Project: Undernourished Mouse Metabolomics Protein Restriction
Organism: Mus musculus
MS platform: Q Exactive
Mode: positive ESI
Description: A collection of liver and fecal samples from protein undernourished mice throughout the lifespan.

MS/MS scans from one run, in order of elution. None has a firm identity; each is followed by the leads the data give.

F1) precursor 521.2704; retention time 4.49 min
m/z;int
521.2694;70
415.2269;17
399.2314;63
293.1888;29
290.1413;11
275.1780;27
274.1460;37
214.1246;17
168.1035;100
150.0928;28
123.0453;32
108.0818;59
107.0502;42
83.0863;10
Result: Ion formula probably C30H37N2O6+.
Annotated peaks: 83.0863 = C6H11+ | 107.0502 = C7H7O+ | 108.0818 = C7H10N+ | 123.0453 = C7H7O2+ | 150.0928 = C9H12NO+ | 168.1035 = C9H14NO2+ | 214.1246 = C14H16NO+ | 274.1460 = C16H20NO3+ | 290.1413 = C16H20NO4+ | 521.2694 = precursor

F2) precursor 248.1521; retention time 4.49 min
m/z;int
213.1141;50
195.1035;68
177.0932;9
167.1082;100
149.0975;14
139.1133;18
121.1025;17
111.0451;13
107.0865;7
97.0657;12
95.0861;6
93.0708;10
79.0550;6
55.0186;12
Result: Likely formula C11H18O5 ([M+NH4]+, ion C11H22NO5+). This scan alone may not settle the call.
Possible structures for C11H18O5 [M+NH4]+ (probability): 4-oxoundecanedioic acid, O=C(O)CCCCCCC(=O)CCC(=O)O (in silico) (9%) | 6-oxoundecanedioic acid, O=C(O)CCCCC(=O)CCCCC(=O)O (3%) | none of these (88%)
Annotated peaks: 55.0186 = C3H3O+ | 79.0550 = C6H7+ | 93.0708 = C7H9+ | 95.0861 = C7H11+ | 97.0657 = C6H9O+ | 107.0865 = C8H11+ | 111.0451 = C6H7O2+ | 121.1025 = C9H13+ | 139.1133 = C9H15O+ | 149.0975 = C10H13O+ (loss of CH9NO4) | 167.1082 = C10H15O2+ (loss of CH7NO3) | 177.0932 = C11H13O2+ (loss of H9NO3) | 195.1035 = C11H15O3+ (loss of 2 H2O + NH3) | 213.1141 = C11H17O4+ (loss of H2O + NH3)

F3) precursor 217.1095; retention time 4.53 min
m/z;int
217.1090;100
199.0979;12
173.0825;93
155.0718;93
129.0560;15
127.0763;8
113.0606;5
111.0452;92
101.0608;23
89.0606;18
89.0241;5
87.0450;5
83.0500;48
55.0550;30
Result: [M+H]+ of C10H16O5; best candidate, uncertain: Lactone G (AA-DEG), O=C1CCCCC(=O)OCCOCCO1.
Possible structures for C10H16O5 [M+H]+ (probability): Lactone G (AA-DEG), O=C1CCCCC(=O)OCCOCCO1 (61%) | none of these (39%)
Annotated peaks: 55.0550 = C4H7+ | 83.0500 = C5H7O+ | 87.0450 = C4H7O2+ | 89.0241 = C3H5O3+ | 89.0606 = C4H9O2+ | 101.0608 = C5H9O2+ | 111.0452 = C6H7O2+ | 113.0606 = C6H9O2+ | 127.0763 = C7H11O2+ (loss of C3H6O3) | 129.0560 = C6H9O3+ (loss of C4H8O2) | 155.0718 = C8H11O3+ (loss of C2H6O2) | 173.0825 = C8H13O4+ (loss of C2H4O) | 199.0979 = C10H15O4+ (loss of H2O) | 217.1090 = precursor

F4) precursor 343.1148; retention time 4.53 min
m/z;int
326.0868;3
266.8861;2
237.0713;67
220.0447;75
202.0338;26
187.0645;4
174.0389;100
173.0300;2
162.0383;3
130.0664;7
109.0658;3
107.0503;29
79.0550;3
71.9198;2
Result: Ion formula probably C17H20NaO6+. Another ion of the same compound would help confirm this. Some main peaks are unassigned, so the spectrum may be mixed.

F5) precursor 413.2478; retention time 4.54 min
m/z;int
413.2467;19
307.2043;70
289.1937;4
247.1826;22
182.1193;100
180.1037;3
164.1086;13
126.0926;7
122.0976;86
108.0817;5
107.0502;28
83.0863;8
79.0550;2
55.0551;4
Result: Ion formula probably C24H33N2O4+. This scan alone may not settle the call.
Annotated peaks: 55.0551 = C4H7+ | 83.0863 = C6H11+ | 107.0502 = C7H7O+ | 108.0817 = C7H10N+ | 122.0976 = C8H12N+ | 126.0926 = C7H12NO+ | 164.1086 = C10H14NO+ | 182.1193 = C10H16NO2+ | 247.1826 = C15H23N2O+ | 413.2467 = precursor

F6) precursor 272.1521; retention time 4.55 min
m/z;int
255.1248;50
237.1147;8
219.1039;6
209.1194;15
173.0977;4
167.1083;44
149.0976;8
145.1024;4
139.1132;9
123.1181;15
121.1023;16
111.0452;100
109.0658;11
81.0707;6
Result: Ion formula probably C13H22NO5+. This scan alone may not settle the call.
Annotated peaks: 81.0707 = C6H9+ | 109.0658 = C7H9O+ | 111.0452 = C6H7O2+ | 121.1023 = C9H13+ | 123.1181 = C9H15+ | 139.1132 = C9H15O+ | 149.0976 = C10H13O+ | 167.1083 = C10H15O2+ | 209.1194 = C12H17O3+ (loss of CH5NO2) | 219.1039 = C13H15O3+ (loss of 2 H2O + NH3) | 237.1147 = C13H17O4+ (loss of H2O + NH3) | 255.1248 = C13H19O5+ (loss of NH3)

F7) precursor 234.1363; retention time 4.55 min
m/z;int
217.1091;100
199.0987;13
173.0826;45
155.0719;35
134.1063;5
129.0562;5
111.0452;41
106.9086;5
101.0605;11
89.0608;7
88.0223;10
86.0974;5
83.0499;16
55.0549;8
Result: [M+NH4]+ of C10H16O5, probably Lactone G (AA-DEG), O=C1CCCCC(=O)OCCOCCO1. This scan alone may not settle the call.
Possible structures for C10H16O5 [M+NH4]+ (probability): Lactone G (AA-DEG), O=C1CCCCC(=O)OCCOCCO1 (73%) | none of these (27%)
Annotated peaks: 55.0549 = C4H7+ | 83.0499 = C5H7O+ | 89.0608 = C4H9O2+ | 101.0605 = C5H9O2+ | 111.0452 = C6H7O2+ | 129.0562 = C6H9O3+ | 155.0719 = C8H11O3+ (loss of C2H9NO2) | 173.0826 = C8H13O4+ (loss of C2H7NO) | 199.0987 = C10H15O4+ (loss of H2O + NH3) | 217.1091 = C10H17O5+ (loss of NH3)

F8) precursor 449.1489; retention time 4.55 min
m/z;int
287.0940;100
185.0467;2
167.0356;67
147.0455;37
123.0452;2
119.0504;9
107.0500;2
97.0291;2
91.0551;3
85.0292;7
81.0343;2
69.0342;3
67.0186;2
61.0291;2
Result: Likely formula C22H24O10 ([M+H]+, ion C22H25O10+). Class: Flavonoids. This scan alone may not settle the call.
Possible structures for C22H24O10 [M+H]+ (probability): Sakuranin, COc1cc2c(c(OC3OC(CO)C(O)C(O)C3O)c1)C(=O)CC(c1ccc(O)cc1)O2 (30%) | COc1cc(OC2OC(CO)C(O)C(O)C2O)cc(O)c1C(=O)C=Cc1ccc(O)cc1 (3%) | COc1cc(O)c(C(=O)C=Cc2ccc(O)cc2)c(OC2OC(CO)C(O)C(O)C2O)c1 (3%) | none of these (64%)
Annotated peaks: 85.0292 = C4H5O2+ | 119.0504 = C8H7O+ | 147.0455 = C9H7O2+ | 167.0356 = C8H7O4+ | 287.0940 = C16H15O5+
